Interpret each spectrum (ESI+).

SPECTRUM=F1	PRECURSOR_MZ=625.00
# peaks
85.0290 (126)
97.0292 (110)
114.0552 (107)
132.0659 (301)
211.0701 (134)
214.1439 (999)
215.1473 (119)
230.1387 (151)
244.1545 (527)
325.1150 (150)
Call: Likely inorganic or metal-containing ion. A better scan would help confirm this. Eluted at 0.7 min.

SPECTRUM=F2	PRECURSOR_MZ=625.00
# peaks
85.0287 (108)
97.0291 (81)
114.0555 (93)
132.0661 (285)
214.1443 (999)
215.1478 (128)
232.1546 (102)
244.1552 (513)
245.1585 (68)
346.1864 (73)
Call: Likely inorganic or metal-containing ion. A better scan would help confirm this. Eluted at 0.7 min.

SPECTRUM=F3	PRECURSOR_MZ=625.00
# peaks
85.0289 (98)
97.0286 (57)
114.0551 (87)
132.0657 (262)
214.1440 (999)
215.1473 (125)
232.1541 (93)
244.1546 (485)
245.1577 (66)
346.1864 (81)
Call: Likely inorganic or metal-containing ion. A better scan would help confirm this. Eluted at 0.7 min.

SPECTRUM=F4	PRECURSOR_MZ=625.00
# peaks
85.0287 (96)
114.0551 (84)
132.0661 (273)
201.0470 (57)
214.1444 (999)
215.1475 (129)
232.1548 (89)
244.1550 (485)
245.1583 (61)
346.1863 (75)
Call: Likely inorganic or metal-containing ion. A better scan would help confirm this. Eluted at 0.7 min.

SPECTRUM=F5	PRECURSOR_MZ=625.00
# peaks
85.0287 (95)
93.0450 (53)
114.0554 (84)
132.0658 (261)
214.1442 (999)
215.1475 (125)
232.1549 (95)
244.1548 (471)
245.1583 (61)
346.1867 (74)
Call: Likely inorganic or metal-containing ion. A better scan would help confirm this. Eluted at 0.7 min.

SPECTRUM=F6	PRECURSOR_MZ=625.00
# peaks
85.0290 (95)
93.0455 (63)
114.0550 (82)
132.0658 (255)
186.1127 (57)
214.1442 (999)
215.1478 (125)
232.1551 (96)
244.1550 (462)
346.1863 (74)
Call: Likely inorganic or metal-containing ion. A better scan would help confirm this. Eluted at 0.7 min.

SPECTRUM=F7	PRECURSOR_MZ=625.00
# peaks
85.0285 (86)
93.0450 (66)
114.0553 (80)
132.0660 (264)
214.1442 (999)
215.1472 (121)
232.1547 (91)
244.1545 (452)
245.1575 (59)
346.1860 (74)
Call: Likely inorganic or metal-containing ion. A better scan would help confirm this. Eluted at 0.7 min.

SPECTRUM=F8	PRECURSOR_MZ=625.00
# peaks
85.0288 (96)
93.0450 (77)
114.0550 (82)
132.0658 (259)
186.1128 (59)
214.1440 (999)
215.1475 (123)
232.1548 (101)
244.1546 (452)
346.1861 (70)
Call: Likely inorganic or metal-containing ion. A better scan would help confirm this. Eluted at 0.7 min.

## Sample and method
Source given for the study: cover crops
Method: UPLC T3 column, positive mode, Q-TOF DIA
Setting: hydroponic
Material: root exudate
Title: CoverCrop RootExudates LCMS/MS DIA
